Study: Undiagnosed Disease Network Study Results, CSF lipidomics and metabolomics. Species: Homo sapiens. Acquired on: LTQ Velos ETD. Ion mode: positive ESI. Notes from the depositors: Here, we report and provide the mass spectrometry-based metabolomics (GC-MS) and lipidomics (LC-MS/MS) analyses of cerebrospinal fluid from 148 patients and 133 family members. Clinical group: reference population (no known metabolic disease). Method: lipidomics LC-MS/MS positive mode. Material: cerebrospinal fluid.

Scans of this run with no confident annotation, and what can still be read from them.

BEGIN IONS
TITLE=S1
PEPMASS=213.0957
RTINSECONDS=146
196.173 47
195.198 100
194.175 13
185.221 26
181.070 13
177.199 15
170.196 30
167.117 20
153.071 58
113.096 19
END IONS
Neutral losses: CH4O to 181.070. Small ions: 113.096 C7H13O+.

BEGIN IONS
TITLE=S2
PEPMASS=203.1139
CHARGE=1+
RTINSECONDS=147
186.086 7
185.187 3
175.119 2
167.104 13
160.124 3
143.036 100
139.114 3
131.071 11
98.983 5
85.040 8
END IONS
Composition C7H15N4O3+; not identified further. A better scan would help confirm this. Much of the strong signal is not assigned to this ion.

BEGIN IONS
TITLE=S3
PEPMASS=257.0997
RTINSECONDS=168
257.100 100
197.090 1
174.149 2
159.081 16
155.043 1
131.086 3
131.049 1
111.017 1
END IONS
Ion formula probably C16H17OS+. Estimated probability 0.65.
Peaks: m/z 257.100 C16H17OS+ (precursor); m/z 159.081 C11H11O+ (loss of C5H6S); m/z 131.086 C10H11+; m/z 131.049 C9H7O+

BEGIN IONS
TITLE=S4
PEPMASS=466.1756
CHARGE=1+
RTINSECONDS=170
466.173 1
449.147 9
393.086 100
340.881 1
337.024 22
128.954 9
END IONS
Not annotated.

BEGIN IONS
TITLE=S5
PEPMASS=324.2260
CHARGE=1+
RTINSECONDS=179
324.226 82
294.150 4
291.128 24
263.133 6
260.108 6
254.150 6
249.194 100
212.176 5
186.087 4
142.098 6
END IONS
Neutral losses: C2H5NO2 to 249.194. Small ions: 142.098 C6H12N3O+.

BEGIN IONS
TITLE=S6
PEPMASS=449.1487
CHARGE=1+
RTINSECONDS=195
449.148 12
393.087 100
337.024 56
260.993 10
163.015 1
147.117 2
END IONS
Tentative formulas, best first: C19H31O8P2+ (100% of fragment height); C24H27NaO5P+ (100% of fragment height). Neutral losses: C4H8 to 393.087.

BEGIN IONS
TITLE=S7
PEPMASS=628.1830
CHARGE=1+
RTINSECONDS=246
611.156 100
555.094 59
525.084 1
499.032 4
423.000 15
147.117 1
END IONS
Tentative formulas, best first: C22H34N3O18+ (100% of fragment height); C25H35NNaO16+ (100% of fragment height). If C22H34N3O18+: peaks explained: 611.156 C22H31N2O18+, 555.094 C18H23N2O18+, 499.032 C14H15N2O18+, 423.000 C8H11N2O18+. Neutral losses: NH3 to 611.156.

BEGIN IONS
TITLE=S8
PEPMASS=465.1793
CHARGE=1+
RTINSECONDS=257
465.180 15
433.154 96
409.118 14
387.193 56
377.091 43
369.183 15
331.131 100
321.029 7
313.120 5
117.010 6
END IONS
Tentative formulas, best first: C20H35O8P2+ (100% of fragment height). Top candidate: [M+H]+ of C20H34O8P2. If C20H35O8P2+: main product ions: 433.154 C19H31O7P2+, 409.118 C16H27O8P2+, 377.091 C15H23O7P2+, 369.183 C19H30O5P+, 321.029 C11H15O7P2+, 313.120 C15H22O5P+. Neutral losses: CH4O to 433.154, C4H8 to 409.118.

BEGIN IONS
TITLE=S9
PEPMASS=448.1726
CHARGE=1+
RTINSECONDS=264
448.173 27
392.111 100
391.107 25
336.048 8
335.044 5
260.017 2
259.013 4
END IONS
Tentative formulas, best first: C19H31NO9P+ (60% of fragment height). Neutral losses: C4H8 to 392.111.

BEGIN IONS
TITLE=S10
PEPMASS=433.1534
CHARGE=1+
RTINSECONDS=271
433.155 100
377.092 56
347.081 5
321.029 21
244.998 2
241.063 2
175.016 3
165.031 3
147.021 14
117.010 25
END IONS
Ion formula probably C19H31O7P2+. Estimated probability 0.54.
Candidates for C19H30O7P2 [M+H]+, with the chance of each: CC(C)(C)c1ccc(OP2(=O)OCC3(COP(=O)(O)C3)CO2)c(C(C)(C)C)c1 (in silico) (16%); other (84%)
Peaks: m/z 433.155 C19H31O7P2+ (precursor); m/z 377.092 C15H23O7P2+ (loss of C4H8); m/z 347.081 C14H21O6P2+ (loss of C5H10O); m/z 321.029 C11H15O7P2+; m/z 175.016 C6H8O4P+; m/z 165.031 C5H10O4P+; m/z 147.021 C5H8O3P+

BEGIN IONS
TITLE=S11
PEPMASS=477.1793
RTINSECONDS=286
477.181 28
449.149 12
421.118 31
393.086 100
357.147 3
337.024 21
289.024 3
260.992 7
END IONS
Tentative formulas, best first: C21H35O8P2+ (100% of fragment height); C22H29N4O6S+ (100% of fragment height); C26H31NaO5P+ (100% of fragment height). Neutral losses: C2H4 to 449.149, C4H8 to 421.118.

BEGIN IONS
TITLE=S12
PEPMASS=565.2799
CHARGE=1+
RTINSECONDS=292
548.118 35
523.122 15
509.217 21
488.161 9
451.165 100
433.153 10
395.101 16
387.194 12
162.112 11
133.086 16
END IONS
Neutral losses: C4H8 to 509.217. Small ions: 162.112 C7H16NO3+, 133.086 C6H13O3+. Commonly read as 133.086 (polyethylene glycol unit), though other structures fit.

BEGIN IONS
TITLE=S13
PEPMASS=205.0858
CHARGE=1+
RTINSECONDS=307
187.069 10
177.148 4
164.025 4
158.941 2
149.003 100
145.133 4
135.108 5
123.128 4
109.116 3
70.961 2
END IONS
Ion formula probably C12H13O3+. A better scan would help confirm this. Much of the strong signal is not assigned to this ion.

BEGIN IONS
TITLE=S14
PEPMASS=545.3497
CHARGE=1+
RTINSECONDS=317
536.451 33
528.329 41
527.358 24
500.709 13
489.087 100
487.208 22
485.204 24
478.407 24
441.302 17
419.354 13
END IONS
Ion formula probably C31H50N2O4P+. Another ion of the same compound would help confirm this. Much of the strong signal is not assigned to this ion.

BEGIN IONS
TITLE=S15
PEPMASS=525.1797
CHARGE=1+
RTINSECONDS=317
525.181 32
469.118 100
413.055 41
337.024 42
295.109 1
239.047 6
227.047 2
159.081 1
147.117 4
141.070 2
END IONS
Ion formula probably C25H35O8P2+. Estimated probability 0.67.
Candidates for C25H34O8P2 [M+H]+, with the chance of each: CC(C)(C)c1ccc(OP2(=O)OCC3(COP(=O)(Oc4ccccc4)OC3)CO2)c(C(C)(C)C)c1 (in silico) (13%); other (87%)
Peaks: m/z 525.181 C25H35O8P2+ (precursor); m/z 469.118 C21H27O8P2+ (loss of C4H8); m/z 413.055 C17H19O8P2+; m/z 337.024 C11H15O8P2+; m/z 239.047 C11H12O4P+; m/z 147.117 C11H15+

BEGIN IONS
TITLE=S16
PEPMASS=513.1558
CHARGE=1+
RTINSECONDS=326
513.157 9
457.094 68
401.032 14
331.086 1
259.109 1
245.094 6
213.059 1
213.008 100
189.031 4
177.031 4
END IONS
Tentative formulas, best first: C26H26N4NaO4S+ (100% of fragment height). Neutral losses: C4H8 to 457.094.

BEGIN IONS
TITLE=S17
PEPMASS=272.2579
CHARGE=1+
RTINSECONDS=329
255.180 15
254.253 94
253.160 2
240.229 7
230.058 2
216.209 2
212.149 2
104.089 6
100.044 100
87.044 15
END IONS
Ion formula probably C16H34NO2+.

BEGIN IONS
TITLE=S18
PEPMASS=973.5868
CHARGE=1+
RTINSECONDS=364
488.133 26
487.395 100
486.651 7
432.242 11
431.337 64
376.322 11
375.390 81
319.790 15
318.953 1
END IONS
Ion formula probably C58H87O8P2+. A better scan would help confirm this.

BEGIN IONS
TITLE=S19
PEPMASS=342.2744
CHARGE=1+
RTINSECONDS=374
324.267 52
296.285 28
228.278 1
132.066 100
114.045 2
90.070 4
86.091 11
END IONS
Ion C18H36N3O3+, likely [M+H]+ of C18H35N3O3; structure open. Class: Carboxylic acids and derivatives. A better scan would help confirm this. Estimated probability 0.93.
Candidates for C18H35N3O3 [M+H]+, with the chance of each: 2-[methyl-(N-tetradecanoylcarbamimidoyl)amino]acetic acid, CCCCCCCCCCCCCC(=O)N=C(N)N(C)CC(=O)O (20%); other (80%)
Peaks: m/z 132.066 C5H10NO3+

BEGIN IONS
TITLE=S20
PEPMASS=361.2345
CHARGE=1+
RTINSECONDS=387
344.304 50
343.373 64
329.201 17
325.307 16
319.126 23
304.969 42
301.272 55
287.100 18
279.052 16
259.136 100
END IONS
Composition C20H34NaO4+; not identified further. Another ion of the same compound would help confirm this.

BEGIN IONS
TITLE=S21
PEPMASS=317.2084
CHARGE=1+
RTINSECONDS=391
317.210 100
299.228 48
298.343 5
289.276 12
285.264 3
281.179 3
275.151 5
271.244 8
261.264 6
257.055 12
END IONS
Composition C18H30NaO3+; not identified further. Another ion of the same compound would help confirm this.

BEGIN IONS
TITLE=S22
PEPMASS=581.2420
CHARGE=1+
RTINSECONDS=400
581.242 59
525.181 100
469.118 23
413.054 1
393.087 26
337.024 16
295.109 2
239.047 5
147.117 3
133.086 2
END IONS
Tentative formulas, best first: C29H43O8P2+ (100% of fragment height). Neutral losses: C4H8 to 525.181.

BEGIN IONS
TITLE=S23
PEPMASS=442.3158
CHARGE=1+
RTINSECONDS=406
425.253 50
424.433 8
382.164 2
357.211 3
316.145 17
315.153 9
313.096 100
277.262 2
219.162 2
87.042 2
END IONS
Composition C24H44NO6+; not identified further. A better scan would help confirm this. Much of the strong signal is not assigned to this ion.

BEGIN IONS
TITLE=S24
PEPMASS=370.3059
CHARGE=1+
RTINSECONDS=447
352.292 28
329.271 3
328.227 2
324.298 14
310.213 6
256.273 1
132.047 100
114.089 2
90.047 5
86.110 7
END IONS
Composition C20H40N3O3+; not identified further. A better scan would help confirm this.

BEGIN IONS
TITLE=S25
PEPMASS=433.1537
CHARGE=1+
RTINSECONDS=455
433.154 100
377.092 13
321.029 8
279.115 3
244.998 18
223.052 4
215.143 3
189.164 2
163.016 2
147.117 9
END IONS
Tentative formulas, best first: C19H31O7P2+ (96% of fragment height); C24H27NaO4P+ (100% of fragment height). Neutral losses: C4H8 to 377.092. Small ions: 147.117 C11H15+.

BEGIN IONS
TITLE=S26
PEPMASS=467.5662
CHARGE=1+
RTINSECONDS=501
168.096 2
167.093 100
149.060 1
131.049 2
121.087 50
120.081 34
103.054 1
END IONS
Small ions: 167.093 C7H11N4O+, 120.081 C8H10N+. Commonly read as 120.081 (phenylalanine immonium), though other structures fit.

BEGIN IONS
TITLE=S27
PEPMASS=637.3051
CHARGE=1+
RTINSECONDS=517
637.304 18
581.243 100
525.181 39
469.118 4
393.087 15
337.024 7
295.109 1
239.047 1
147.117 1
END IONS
Tentative formulas, best first: C29H49O15+ (93% of fragment height); C27H50NaO15+ (100% of fragment height). Top candidate: [M+H]+ of C29H48O15. If C29H49O15+: fragments: 581.243 C25H41O15+, 525.181 C21H33O15+, 469.118 C17H25O15+, 393.087 C11H21O15+, 337.024 C7H13O15+. Neutral losses: C4H8 to 581.243.

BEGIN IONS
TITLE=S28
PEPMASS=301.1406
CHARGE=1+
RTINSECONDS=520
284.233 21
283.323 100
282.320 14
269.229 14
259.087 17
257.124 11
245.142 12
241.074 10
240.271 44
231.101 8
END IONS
Composition C16H22NaO4+; not identified further. Another ion of the same compound would help confirm this.

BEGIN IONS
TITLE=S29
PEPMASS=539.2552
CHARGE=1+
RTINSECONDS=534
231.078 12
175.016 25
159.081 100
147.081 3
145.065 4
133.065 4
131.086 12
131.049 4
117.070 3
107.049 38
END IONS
Tentative formulas, best first: C31H40O6P+ (100% of fragment height). Top candidate: [M+H]+ of C31H39O6P. If C31H40O6P+: fragment formulas: 231.078 C10H16O4P+, 175.016 C6H8O4P+, 159.081 C11H11O+, 131.086 C10H11+, 107.049 C7H7O+.

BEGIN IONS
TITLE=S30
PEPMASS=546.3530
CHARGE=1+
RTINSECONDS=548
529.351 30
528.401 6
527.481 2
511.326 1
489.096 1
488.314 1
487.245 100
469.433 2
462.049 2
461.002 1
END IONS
Ion formula probably C26H54NNaO7P+. Another ion of the same compound would help confirm this. Much of the strong signal is not assigned to this ion.
